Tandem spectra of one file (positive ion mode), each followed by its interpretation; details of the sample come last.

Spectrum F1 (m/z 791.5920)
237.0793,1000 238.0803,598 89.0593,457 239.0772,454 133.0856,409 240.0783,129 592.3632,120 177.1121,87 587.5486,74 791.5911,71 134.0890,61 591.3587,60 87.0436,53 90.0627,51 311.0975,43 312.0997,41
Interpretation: Tentative composition C39H84NO14+. What was isolated is the M+1 isotope of that ion. Elutes at 12.1 min.

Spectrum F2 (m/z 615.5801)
89.0594,1000 133.0858,579 615.5808,277 [C38H76N2NaO2+ (precursor)] 416.2581,209 90.0628,155 415.2547,140 134.0892,139 177.1122,107 87.0438,67 [C4H7O2+] 178.1158,41
Interpretation: Tentatively CCCCCCCCCCCCCCCCCC(=O)NCCNC(=O)CCCCCCCCCCCCCCCCC or a related isomer (C38H76N2O2, [M+Na]+). Another ion of the same compound would help confirm this. (p = 0.69). Elutes at 12.3 min.

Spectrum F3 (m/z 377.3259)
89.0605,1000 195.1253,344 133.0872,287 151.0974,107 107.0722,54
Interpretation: The ion is C21H45O5+. This scan alone may not settle the call. Elutes at 12.4 min.

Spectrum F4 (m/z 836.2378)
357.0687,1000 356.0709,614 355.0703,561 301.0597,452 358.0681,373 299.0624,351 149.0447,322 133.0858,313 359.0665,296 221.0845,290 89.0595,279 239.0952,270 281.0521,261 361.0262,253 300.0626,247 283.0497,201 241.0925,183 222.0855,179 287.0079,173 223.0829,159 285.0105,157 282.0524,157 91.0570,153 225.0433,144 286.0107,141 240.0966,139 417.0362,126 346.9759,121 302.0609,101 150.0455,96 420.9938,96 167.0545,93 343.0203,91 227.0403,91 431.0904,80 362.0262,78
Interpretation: Small ions: 133.0858 C6H13O3+, 89.0595 C4H9O2+. No confident formula. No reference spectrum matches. Elutes at 12.4 min.

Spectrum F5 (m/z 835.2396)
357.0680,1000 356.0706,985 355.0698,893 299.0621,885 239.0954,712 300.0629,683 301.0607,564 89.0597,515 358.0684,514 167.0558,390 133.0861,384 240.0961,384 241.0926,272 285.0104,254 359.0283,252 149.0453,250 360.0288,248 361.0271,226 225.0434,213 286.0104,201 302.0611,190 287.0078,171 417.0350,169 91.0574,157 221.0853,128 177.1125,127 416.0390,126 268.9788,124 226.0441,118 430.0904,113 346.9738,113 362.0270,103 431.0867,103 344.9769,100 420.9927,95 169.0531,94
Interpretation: Small ions: 167.0558 C6H7N4O2+, 149.0453 C6H5N4O+, 133.0861 C6H13O3+, 89.0597 C4H9O2+. No confident formula. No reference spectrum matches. Elutes at 12.4 min.

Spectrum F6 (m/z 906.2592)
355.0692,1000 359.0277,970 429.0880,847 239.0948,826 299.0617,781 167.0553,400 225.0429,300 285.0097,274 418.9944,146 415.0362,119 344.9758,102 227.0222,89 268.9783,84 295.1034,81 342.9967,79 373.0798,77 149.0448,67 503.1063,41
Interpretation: Likely siloxane background ion. (p = 0.95). Elutes at 12.5 min.

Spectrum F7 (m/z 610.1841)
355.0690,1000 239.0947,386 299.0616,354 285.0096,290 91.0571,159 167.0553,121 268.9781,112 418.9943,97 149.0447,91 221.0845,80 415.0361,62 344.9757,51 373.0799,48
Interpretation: Likely siloxane background ion. (p = 0.95). Elutes at 12.5 min.

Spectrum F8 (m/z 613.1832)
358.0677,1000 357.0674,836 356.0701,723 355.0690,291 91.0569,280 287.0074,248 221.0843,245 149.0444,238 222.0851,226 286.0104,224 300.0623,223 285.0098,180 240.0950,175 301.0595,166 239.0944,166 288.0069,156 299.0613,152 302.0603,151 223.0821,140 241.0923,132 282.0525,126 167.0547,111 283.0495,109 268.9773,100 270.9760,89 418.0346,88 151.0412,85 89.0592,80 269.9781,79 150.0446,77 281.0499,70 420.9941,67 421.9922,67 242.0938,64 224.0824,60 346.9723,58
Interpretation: Small ions: 149.0444 C5H9O5+, 89.0592 C4H9O2+. No confident formula. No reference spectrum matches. Elutes at 12.6 min.

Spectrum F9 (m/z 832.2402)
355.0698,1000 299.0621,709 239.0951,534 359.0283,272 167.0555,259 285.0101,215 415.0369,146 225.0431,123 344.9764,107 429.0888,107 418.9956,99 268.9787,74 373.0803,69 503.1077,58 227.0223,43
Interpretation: Likely siloxane background ion. (p = 0.95). Elutes at 12.9 min.

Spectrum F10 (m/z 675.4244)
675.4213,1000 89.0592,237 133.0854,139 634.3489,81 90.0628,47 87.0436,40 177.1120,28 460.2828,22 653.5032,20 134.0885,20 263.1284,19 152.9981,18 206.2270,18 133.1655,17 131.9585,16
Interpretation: Small ions: 133.0854 C6H13O3+, 89.0592 C4H9O2+, 87.0436 C4H7O2+. No confident formula. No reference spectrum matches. Elutes at 12.9 min.

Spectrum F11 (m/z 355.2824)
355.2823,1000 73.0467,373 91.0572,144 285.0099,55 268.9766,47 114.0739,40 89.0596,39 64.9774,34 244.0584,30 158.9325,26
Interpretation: Likely siloxane background ion. (p = 0.95). Elutes at 12.9 min.

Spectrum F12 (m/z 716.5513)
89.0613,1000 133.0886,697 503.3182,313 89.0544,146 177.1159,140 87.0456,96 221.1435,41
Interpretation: Tentative composition C36H78NO12+. This scan alone may not settle the call. Some main peaks are unassigned, so the spectrum may be mixed. Elutes at 12.9 min.

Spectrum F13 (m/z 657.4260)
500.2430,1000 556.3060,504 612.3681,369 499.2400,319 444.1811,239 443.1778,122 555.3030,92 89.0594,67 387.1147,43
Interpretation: Neutral losses: C2H7N to 612.3681. Small ions: 89.0594 C4H9O2+. Ranked ion formulas (unconfirmed): C41H57N2O5+ 0.27. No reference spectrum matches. Elutes at 12.9 min.

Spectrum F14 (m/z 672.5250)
89.0600,1000 [C4H9O2+] 133.0866,617 [C6H13O3+] 460.2873,189 90.0634,132 134.0901,131 459.2839,116 177.1134,111 87.0443,85 [C4H7O2+]
Interpretation: Tentative composition C34H74NO11+. This spectrum alone may not be enough to confirm it. (p = 0.65). Elutes at 13.0 min.
Possible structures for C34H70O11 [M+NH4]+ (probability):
  CCCCCCCCCCCCCCOCCOCCOCCOCCOCCOCCOCCOCCOCCOCCO: 22%
  not listed: 78%

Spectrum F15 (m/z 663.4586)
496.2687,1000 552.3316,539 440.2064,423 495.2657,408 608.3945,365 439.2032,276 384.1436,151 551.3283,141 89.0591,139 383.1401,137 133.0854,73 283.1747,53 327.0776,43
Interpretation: Small ions: 133.0854 C6H13O3+, 89.0591 C4H9O2+. No confident formula. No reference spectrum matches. Elutes at 13.1 min.

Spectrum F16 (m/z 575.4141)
195.1224,1000 [C8H19O5+] 89.0594,518 [C4H9O2+] 133.0857,314 [C6H13O3+] 151.0962,65 [C6H15O4+] 177.1122,44 [C8H17O4+]
Interpretation: C29H60NaO9+; most likely C29H60O9 as [M+Na]+. No structure assigned. Another ion of the same compound would help confirm this. (p = 0.90). Elutes at 13.3 min.

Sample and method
Organism: Amycolatopsis japonicum
Acquired on: Orbitrap ID-X
Preparation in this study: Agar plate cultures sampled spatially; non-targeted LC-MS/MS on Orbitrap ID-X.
Setting: agar plate
Data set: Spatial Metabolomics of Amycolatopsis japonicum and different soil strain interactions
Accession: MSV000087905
